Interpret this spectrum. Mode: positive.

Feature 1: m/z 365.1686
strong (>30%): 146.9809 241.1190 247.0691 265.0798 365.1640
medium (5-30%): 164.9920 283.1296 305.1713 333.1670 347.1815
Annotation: Tentatively bis(2-butoxyethyl) 2-hydroxyethyl phosphate, CCCCOCCOP(=O)(OCCO)OCCOCCCC or a related isomer (C14H31O7P, [M+Na]+). Class: Organic phosphoric acids and derivatives. (p = 0.50). Observed at 437 s.
Peak assignments: 283.1296 = C11H24O6P+ loss of C3H7NaO; 265.0798 = C8H19NaO6P+; 247.0691 = C8H17NaO5P+; 241.1190 = C9H22O5P+; 164.9920 = C2H7NaO5P+; 146.9809 = C2H5NaO4P+
Structure candidates for C14H31O7P [M+Na]+, most likely first: bis(2-butoxyethyl) 2-hydroxyethyl phosphate, CCCCOCCOP(=O)(OCCO)OCCOCCCC, p=35%; none of these, p=65%

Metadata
Source given for the study: environmental samples
MS platform: LTQ Orbitrap Elite
Run details: setting: coastal air; latitude and longitude as deposited: 32.87 N, 117.25 W; material: aerosol; method: LC-MS/MS positive mode, LTQ Orbitrap Elite
Project: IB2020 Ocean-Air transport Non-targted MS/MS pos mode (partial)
